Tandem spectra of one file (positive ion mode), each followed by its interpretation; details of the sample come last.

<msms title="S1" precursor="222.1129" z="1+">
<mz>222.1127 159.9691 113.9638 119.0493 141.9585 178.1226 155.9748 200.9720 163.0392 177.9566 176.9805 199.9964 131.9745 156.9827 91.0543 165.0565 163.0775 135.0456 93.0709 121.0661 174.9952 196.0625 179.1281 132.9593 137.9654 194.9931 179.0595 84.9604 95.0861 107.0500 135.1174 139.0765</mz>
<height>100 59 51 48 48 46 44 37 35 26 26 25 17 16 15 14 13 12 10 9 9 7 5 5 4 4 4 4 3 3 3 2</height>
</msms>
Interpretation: The ion is C12H16NO3+. A better scan would help confirm this. Some main peaks are unassigned, so the spectrum may be mixed. It comes off at 2.6 min.

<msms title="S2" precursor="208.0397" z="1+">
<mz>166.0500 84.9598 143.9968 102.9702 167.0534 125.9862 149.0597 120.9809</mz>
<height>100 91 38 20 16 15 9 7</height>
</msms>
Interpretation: Likely calcium adduct ion: CaC7H10N3O2+. A better scan would help confirm this. It comes off at 2.5 min.

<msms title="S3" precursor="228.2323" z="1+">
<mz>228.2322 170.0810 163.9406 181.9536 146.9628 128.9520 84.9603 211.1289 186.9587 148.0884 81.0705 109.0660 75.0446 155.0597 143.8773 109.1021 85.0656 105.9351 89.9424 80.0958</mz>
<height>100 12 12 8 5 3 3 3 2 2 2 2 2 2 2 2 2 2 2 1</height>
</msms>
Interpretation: Reads as inorganic or metal-containing ion. It comes off at 2.6 min.

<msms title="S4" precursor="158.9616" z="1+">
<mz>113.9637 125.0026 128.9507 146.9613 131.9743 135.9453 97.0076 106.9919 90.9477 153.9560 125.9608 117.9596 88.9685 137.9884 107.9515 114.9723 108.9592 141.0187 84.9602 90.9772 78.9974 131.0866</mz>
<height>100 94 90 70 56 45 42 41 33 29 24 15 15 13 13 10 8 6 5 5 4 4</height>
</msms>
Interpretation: Reads as inorganic or metal-containing ion. It comes off at 2.7 min.

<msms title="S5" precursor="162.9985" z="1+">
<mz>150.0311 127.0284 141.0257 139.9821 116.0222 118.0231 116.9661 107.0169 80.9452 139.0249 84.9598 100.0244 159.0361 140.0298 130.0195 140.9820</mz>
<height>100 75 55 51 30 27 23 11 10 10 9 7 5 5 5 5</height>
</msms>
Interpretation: Reads as inorganic or metal-containing ion. A better scan would help confirm this. It comes off at 2.5 min.

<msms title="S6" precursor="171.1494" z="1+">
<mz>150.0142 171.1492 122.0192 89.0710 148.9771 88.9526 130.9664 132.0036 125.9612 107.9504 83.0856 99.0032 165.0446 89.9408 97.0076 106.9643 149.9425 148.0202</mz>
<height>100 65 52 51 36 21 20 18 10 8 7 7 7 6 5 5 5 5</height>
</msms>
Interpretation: Best ion formula, uncertain: C9H19N2O+. Another ion of the same compound would help confirm this. Some main peaks are unassigned, so the spectrum may be mixed. It comes off at 2.5 min.

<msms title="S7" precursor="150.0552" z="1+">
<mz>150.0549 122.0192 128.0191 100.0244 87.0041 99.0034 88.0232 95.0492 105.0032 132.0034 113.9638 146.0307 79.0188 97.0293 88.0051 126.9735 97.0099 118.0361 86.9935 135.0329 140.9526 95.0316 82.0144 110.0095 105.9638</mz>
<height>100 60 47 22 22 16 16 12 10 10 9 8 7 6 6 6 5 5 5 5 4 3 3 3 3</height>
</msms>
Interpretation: The ion is C8H8NO2+. May be an in-source fragment. Some main peaks are unassigned, so the spectrum may be mixed. It comes off at 2.6 min.

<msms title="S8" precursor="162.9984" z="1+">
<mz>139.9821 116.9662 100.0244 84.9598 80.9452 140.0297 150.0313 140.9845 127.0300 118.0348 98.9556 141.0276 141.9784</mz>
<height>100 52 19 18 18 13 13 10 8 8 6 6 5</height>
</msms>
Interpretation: Reads as inorganic or metal-containing ion. It comes off at 2.7 min.

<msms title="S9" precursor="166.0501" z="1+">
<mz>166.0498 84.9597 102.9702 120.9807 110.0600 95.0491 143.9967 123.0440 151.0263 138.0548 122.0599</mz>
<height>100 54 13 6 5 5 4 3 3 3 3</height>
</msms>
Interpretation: The ion is C8H8NO3+. May be an in-source fragment. It comes off at 2.6 min.

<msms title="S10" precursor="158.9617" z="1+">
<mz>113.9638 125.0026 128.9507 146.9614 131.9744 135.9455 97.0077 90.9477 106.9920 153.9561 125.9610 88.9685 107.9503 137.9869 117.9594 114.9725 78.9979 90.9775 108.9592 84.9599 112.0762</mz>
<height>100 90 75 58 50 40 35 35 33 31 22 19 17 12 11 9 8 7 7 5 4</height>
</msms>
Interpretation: Reads as inorganic or metal-containing ion. It comes off at 2.5 min.

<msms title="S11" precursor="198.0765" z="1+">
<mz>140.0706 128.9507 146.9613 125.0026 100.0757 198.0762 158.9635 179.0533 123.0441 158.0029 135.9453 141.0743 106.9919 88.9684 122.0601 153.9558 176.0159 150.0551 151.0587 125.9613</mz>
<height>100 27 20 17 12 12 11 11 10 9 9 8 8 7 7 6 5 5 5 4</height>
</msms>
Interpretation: Best ion formula, uncertain: C9H12NO4+. This spectrum alone may not be enough to confirm it. It comes off at 2.6 min.
Fragment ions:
- 100.0757 = C5H10NO+
- 122.0601 = C7H8NO+
- 123.0441 = C7H7O2+
- 140.0706 = C7H10NO2+
- 150.0551 = C8H8NO2+
- 198.0762 = precursor
Chance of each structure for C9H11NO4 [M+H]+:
- 0.12 2-hydroxy-N-(2-hydroxy-4-methoxyphenyl)acetamide, COc1ccc(NC(=O)CO)c(O)c1
- 0.88 other

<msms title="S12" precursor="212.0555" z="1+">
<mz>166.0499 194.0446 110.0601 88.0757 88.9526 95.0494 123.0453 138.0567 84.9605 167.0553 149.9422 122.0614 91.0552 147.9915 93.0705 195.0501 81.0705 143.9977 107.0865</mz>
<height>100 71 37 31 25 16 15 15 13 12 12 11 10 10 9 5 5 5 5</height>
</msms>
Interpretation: [M+H]+ of C9H9NO5; best candidate, uncertain: DIMBOA, COc1ccc2c(c1)OC(O)C(=O)N2O. Likely class: Benzoxazines. It comes off at 2.6 min.
Fragment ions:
- 81.0705 = C6H9+
- 91.0552 = C7H7+
- 93.0705 = C7H9+
- 95.0494 = C6H7O+
- 110.0601 = C6H8NO+
- 166.0499 = C8H8NO3+
- 194.0446 = C9H8NO4+
Chance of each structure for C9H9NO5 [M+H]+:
- 0.69 DIMBOA, COc1ccc2c(c1)OC(O)C(=O)N2O
- 0.05 N-hydroxy-N-(2-hydroxy-4-methoxyphenyl)-2-oxoacetamide, COc1ccc(N(O)C(=O)C=O)c(O)c1
- 0.04 4-hydroxy-7-methoxy-4-oxido-1,4-benzoxazin-4-ium-2-ol, COc1ccc2c(c1)OC(O)=C[N+]2([O-])O
- 0.22 other

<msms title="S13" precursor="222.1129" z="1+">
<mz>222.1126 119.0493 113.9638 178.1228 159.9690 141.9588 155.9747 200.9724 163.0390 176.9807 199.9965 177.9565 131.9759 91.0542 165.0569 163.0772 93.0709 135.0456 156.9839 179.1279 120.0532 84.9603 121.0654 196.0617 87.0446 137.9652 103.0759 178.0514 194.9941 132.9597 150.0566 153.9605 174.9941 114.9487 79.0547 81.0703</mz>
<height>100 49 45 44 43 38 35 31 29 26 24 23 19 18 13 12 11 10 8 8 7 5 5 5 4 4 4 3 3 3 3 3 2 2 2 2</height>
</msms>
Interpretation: Best ion formula, uncertain: C12H16NO3+. Some main peaks are unassigned, so the spectrum may be mixed. It comes off at 2.5 min.

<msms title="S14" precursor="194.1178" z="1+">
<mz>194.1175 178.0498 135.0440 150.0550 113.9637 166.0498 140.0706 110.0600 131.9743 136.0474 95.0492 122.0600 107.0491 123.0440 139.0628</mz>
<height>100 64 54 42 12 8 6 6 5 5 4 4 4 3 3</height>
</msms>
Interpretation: Ion C11H16NO2+, likely [M+H]+ of C11H15NO2; structure open. It comes off at 2.7 min.
Fragment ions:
- 95.0492 = C6H7O+
- 107.0491 = C7H7O+
- 110.0600 = C6H8NO+
- 122.0600 = C7H8NO+
- 123.0440 = C7H7O2+
- 135.0440 = C8H7O2+
- 140.0706 = C7H10NO2+
- 150.0550 = C8H8NO2+
- 194.1175 = precursor

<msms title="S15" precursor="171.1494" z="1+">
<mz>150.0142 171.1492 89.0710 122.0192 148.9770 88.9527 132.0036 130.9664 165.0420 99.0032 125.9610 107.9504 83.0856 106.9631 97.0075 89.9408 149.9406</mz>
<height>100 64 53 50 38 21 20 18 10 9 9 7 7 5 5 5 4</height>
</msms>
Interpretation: Best ion formula, uncertain: C9H19N2O+. This spectrum alone may not be enough to confirm it. Some main peaks are unassigned, so the spectrum may be mixed. It comes off at 2.6 min.

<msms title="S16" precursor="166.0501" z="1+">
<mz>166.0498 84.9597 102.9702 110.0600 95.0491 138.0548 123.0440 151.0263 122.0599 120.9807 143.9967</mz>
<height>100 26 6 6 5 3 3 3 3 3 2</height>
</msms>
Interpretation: The ion is C8H8NO3+. May be an in-source fragment. It comes off at 2.5 min.

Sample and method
Organism or sample type: Zea mays
Instrument: Q-Exactive
Preparation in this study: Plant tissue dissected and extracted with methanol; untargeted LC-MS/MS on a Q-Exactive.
Extract: methanol
Treatment: untreated control
Material: corn plant tissue
Study: Corn-Bacillus Interaction V
MassIVE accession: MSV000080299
